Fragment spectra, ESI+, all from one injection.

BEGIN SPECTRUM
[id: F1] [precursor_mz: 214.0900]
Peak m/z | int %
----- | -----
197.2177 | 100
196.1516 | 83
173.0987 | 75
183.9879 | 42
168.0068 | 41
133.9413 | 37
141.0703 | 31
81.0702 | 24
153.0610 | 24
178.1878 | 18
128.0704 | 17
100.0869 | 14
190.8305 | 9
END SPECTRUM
By mass alone: 81.0702 C6H9+. No formula scored well. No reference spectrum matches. Elutes at 433 s.

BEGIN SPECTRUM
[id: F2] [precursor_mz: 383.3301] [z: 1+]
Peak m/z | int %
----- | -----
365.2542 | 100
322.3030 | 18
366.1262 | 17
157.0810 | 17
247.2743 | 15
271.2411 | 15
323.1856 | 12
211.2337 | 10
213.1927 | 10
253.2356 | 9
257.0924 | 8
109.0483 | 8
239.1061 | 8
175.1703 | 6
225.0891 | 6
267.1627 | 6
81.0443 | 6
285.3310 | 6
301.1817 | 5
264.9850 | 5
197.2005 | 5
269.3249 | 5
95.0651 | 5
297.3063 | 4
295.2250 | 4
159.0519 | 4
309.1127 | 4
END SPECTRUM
By mass alone: 109.0483 C3H9O4+, 81.0443 C4H5N2+. No formula scored well. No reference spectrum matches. Elutes at 471 s.

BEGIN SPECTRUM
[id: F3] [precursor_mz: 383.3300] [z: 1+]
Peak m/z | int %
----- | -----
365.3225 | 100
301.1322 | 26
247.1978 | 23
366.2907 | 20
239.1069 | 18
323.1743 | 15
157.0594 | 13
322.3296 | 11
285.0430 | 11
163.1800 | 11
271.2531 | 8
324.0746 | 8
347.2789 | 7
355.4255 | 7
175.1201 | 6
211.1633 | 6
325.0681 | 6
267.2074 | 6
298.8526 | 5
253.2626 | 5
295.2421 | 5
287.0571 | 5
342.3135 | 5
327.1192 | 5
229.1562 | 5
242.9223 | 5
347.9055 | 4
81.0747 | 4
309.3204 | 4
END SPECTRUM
Tentative formulas, best first: C27H43O+ 0.58. Assuming C27H43O+: peaks explained: 365.3225 C27H41+, 295.2421 C22H31+. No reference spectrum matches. Elutes at 505 s.

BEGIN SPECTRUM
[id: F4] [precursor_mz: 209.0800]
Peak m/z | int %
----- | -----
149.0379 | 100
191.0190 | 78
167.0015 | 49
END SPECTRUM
Ion formula probably C11H13O4+. A better scan would help confirm this. Some main peaks are unassigned, so the spectrum may be mixed. Elutes at 346 s.

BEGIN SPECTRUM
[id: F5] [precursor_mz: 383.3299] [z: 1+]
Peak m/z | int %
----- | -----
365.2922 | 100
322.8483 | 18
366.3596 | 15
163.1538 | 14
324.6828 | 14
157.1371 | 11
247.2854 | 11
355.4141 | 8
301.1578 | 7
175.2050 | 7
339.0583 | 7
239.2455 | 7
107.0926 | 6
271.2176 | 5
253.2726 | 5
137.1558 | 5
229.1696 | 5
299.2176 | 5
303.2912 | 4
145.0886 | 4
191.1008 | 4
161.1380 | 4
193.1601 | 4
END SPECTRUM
Ion formula probably C27H43O+. A better scan would help confirm this. Elutes at 488 s.

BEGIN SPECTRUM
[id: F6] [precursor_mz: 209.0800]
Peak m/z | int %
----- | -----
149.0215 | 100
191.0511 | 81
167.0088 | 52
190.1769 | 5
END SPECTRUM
Ion formula probably C11H13O4+. A better scan would help confirm this. Some main peaks are unassigned, so the spectrum may be mixed. Elutes at 354 s.

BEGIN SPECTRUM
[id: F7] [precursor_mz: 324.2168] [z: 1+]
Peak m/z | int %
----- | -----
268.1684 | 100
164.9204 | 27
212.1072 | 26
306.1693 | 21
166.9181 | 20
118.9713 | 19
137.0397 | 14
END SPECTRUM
Tentative formulas, best first: C18H30NO4+ 0.24. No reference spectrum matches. Elutes at 453 s.

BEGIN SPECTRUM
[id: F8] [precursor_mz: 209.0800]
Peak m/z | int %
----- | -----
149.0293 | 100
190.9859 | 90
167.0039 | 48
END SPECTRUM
Ion formula probably C11H13O4+. A better scan would help confirm this. Some main peaks are unassigned, so the spectrum may be mixed. Elutes at 400 s.

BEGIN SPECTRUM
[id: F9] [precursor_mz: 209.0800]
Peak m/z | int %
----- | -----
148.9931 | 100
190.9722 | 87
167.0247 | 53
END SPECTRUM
Ion formula probably C11H13O4+. A better scan would help confirm this. Some main peaks are unassigned, so the spectrum may be mixed. Elutes at 337 s.

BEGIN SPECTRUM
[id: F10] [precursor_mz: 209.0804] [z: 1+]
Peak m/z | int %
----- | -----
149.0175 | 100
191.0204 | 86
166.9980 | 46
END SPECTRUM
Ion formula probably C11H13O4+. A better scan would help confirm this. Some main peaks are unassigned, so the spectrum may be mixed. Elutes at 328 s.

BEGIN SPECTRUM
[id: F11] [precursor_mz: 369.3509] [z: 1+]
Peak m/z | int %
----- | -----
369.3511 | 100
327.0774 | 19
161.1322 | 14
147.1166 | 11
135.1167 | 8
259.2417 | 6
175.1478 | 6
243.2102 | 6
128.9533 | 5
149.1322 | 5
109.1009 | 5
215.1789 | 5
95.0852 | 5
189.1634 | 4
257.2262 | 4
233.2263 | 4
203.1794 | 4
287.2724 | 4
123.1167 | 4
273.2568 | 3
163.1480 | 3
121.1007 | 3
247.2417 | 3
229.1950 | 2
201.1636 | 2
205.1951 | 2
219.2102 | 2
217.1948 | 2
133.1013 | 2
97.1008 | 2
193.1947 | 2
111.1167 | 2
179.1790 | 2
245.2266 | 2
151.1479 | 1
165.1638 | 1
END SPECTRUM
Tentatively Cholesterol, CC(C)CCCC(C)C1CCC2C3CC=C4CC(O)CCC4(C)C3CCC12C (C27H46O, [M+H-H2O]+). Elutes at 392 s.
Candidates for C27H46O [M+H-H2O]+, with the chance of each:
- Cholesterol, CC(C)CCCC(C)C1CCC2C3CC=C4CC(O)CCC4(C)C3CCC12C (60%)
- something else (40%)
Peak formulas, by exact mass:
- 95.0852 C7H11+
- 97.1008 C7H13+
- 109.1009 C8H13+
- 111.1167 C8H15+
- 121.1007 C9H13+
- 123.1167 C9H15+
- 133.1013 C10H13+
- 135.1167 C10H15+
- 147.1166 C11H15+
- 149.1322 C11H17+
- 151.1479 C11H19+
- 161.1322 C12H17+
- 163.1480 C12H19+
- 165.1638 C12H21+
- 175.1478 C13H19+
- 179.1790 C13H23+
- 189.1634 C14H21+
- 193.1947 C14H25+
- 201.1636 C15H21+
- 203.1794 C15H23+
- 205.1951 C15H25+
- 215.1789 C16H23+
- 217.1948 C16H25+
- 219.2102 C16H27+
- 229.1950 C17H25+
- 233.2263 C17H29+
- 243.2102 C18H27+
- 245.2266 C18H29+
- 247.2417 C18H31+
- 257.2262 C19H29+
- 259.2417 C19H31+
- 273.2568 C20H33+
- 287.2724 C21H35+
- 369.3511 C27H45+ (precursor)

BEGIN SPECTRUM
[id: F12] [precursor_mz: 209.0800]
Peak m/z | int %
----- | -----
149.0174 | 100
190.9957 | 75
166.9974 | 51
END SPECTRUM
Ion formula probably C11H13O4+. A better scan would help confirm this. Some main peaks are unassigned, so the spectrum may be mixed. Elutes at 458 s.

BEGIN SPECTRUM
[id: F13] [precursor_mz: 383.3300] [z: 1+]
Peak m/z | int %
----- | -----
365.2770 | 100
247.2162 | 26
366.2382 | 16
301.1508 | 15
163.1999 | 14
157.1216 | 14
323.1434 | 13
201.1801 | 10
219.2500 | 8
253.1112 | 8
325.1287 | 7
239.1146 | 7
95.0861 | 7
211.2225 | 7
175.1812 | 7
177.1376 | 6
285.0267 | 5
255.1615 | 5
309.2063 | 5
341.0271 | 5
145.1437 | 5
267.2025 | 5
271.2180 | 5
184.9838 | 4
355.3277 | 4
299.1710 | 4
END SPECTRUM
Ion formula probably C27H43O+. A better scan would help confirm this. Elutes at 513 s.

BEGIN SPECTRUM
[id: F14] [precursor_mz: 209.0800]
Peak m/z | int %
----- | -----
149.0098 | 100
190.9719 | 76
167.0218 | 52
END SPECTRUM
Ion formula probably C11H13O4+. A better scan would help confirm this. Some main peaks are unassigned, so the spectrum may be mixed. Elutes at 372 s.

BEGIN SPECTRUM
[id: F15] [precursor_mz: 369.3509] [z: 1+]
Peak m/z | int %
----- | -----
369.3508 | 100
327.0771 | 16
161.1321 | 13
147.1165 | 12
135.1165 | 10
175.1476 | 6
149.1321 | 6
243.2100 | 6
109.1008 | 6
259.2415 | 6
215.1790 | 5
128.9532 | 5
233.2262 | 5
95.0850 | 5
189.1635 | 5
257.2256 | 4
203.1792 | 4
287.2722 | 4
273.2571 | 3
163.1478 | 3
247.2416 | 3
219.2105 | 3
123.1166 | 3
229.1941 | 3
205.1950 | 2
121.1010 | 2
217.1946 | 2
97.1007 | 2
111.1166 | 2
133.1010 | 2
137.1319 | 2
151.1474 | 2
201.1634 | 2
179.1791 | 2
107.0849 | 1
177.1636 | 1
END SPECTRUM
Tentatively Cholesterol, CC(C)CCCC(C)C1CCC2C3CC=C4CC(O)CCC4(C)C3CCC12C (C27H46O, [M+H-H2O]+). Elutes at 424 s.
Candidates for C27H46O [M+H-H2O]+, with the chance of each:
- Cholesterol, CC(C)CCCC(C)C1CCC2C3CC=C4CC(O)CCC4(C)C3CCC12C (61%)
- something else (39%)
Peak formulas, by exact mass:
- 95.0850 C7H11+
- 97.1007 C7H13+
- 107.0849 C8H11+
- 109.1008 C8H13+
- 111.1166 C8H15+
- 121.1010 C9H13+
- 123.1166 C9H15+
- 133.1010 C10H13+
- 135.1165 C10H15+
- 137.1319 C10H17+
- 147.1165 C11H15+
- 149.1321 C11H17+
- 151.1474 C11H19+
- 161.1321 C12H17+
- 163.1478 C12H19+
- 175.1476 C13H19+
- 177.1636 C13H21+
- 179.1791 C13H23+
- 189.1635 C14H21+
- 201.1634 C15H21+
- 203.1792 C15H23+
- 205.1950 C15H25+
- 215.1790 C16H23+
- 217.1946 C16H25+
- 219.2105 C16H27+
- 229.1941 C17H25+
- 233.2262 C17H29+
- 243.2100 C18H27+
- 247.2416 C18H31+
- 257.2256 C19H29+
- 259.2415 C19H31+
- 273.2571 C20H33+
- 287.2722 C21H35+
- 369.3508 C27H45+ (precursor)

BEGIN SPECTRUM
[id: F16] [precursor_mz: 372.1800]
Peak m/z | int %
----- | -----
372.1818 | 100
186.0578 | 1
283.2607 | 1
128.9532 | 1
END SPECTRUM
Composition C21H26NO5+; not identified further. Elutes at 435 s.

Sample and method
Instrument: LTQ Velos ETD
Run type: blank
Method: LC-MS/MS lipidomics, positive mode
Title: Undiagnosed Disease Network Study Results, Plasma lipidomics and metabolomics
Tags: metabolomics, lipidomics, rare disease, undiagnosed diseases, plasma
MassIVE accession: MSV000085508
